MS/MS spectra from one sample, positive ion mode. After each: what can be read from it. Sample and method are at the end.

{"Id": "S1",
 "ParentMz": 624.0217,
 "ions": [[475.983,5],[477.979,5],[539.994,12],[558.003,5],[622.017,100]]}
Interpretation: Likely inorganic or metal-containing ion. Elutes at 506 s.

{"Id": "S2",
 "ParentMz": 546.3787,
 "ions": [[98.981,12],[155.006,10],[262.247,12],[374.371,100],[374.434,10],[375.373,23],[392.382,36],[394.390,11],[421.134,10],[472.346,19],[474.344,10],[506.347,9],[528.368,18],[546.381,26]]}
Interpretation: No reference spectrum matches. Formula: undetermined. Losses from the precursor: H2O to 528.368. Elutes at 507 s.

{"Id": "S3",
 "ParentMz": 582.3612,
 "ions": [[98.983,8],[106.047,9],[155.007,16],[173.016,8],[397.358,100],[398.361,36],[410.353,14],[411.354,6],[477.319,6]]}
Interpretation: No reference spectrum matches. Tentative formulas, best first: C29H53NNaO9+, score 0.10. Elutes at 512 s.

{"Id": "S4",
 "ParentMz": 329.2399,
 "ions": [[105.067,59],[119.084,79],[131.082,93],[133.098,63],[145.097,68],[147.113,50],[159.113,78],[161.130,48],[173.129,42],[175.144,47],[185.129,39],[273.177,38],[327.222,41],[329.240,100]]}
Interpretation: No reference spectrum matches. Formula: undetermined. Losses from the precursor: C4H8 to 273.177. Elutes at 512 s.

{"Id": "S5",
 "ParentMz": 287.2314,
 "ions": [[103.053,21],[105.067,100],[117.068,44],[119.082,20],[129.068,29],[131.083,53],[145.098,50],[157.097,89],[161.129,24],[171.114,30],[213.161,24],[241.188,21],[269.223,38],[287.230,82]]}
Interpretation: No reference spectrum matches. Tentative formulas, best first: C15H31N2O3+, score 0.83. The first would be C15H30N2O3 as [M+H]+. If C15H31N2O3+: fragment formulas: 269.223 C15H29N2O2+, 213.161 C11H21N2O2+, 171.114 C8H15N2O2+, 161.129 C7H17N2O2+, 157.097 C7H13N2O2+, 145.098 C6H13N2O2+, 131.083 C5H11N2O2+, 119.082 C4H11N2O2+, 105.067 C3H9N2O2+, 103.053 C8H7+. Losses from the precursor: H2O to 269.223. Elutes at 517 s.

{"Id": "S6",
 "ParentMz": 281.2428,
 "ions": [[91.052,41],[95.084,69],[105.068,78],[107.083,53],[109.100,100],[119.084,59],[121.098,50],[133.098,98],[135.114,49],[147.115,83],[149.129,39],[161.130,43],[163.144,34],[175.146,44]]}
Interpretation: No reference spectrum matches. Formula: undetermined. Elutes at 522 s.

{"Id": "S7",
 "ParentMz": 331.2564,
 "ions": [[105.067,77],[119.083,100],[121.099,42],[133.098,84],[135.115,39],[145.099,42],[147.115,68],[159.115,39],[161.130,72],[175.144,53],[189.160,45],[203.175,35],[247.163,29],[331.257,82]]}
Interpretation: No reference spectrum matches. Formula: undetermined. Elutes at 532 s.

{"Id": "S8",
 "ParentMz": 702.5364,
 "ions": [[109.103,21],[135.122,11],[163.148,19,"C12H19+"],[184.074,46,"C5H15NO4P+"],[239.086,11],[279.265,15],[308.288,12],[313.273,41,"C19H37O3+"],[339.287,100,"C21H39O3+"],[340.292,40],[364.257,14],[561.514,17],[562.544,17],[563.534,35]]}
Interpretation: Tentative composition C39H77NO7P+. This scan alone may not settle the call. Elutes at 537 s.

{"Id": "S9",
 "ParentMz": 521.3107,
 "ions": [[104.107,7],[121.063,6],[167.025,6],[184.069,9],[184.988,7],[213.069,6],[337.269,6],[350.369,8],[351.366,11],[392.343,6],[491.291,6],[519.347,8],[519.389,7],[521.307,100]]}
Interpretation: Tentative composition C27H46NaO8+. The call may need more than this one scan. Elutes at 551 s.

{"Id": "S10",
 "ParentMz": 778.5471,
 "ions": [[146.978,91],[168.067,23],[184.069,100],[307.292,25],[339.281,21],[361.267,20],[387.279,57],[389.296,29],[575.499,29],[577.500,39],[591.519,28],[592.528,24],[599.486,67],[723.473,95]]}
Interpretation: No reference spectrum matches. Formula: undetermined. Elutes at 553 s.

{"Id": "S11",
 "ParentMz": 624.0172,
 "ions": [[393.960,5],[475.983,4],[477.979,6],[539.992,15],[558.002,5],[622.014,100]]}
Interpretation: Likely inorganic or metal-containing ion. Elutes at 554 s.

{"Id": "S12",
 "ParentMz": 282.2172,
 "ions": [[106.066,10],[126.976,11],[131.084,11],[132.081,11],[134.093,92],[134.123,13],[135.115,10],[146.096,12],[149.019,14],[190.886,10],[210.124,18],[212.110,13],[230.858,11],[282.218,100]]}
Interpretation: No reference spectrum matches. Formula: undetermined. Low-mass fragments fit 132.081 C9H10N+, 106.066 C7H8N+. Elutes at 557 s.

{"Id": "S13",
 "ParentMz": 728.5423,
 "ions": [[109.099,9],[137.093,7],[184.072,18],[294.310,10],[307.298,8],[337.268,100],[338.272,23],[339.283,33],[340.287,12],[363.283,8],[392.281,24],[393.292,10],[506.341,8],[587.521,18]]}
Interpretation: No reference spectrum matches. Formula: undetermined. Losses from the precursor: C2H8NO4P to 587.521. Elutes at 560 s.

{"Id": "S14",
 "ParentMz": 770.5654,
 "ions": [[184.074,100,"C5H15NO4P+"],[185.075,5],[341.303,7,"C21H41O3+"],[627.534,7,"C41H71O4+"],[628.526,6],[629.544,33],[630.555,13,"C37H77NO4P+"],[631.543,5,"C37H76O5P+"]]}
Interpretation: Tentative composition C43H81NO8P+. This scan alone may not settle the call. Elutes at 568 s.

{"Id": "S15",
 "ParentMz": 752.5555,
 "ions": [[95.085,12,"C7H11+"],[120.969,13,"C2H2O4P+"],[146.980,14],[184.073,100,"C5H15NO4P+"],[185.075,18],[187.148,12,"C14H19+"],[203.179,27,"C15H23+"],[269.228,12,"C20H29+"],[294.313,14],[361.273,77,"C23H37O3+"],[362.275,24],[392.291,29,"C20H43NO4P+"],[393.294,14],[613.553,14]]}
Interpretation: Tentative composition C43H79NO7P+. Elutes at 570 s.

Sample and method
Organism or sample type: Homo sapiens
Acquired on: maXis
Run details: method: organic extract, maXis; material: gastrointestinal mucosal biopsy or stool
Title: Human dataset
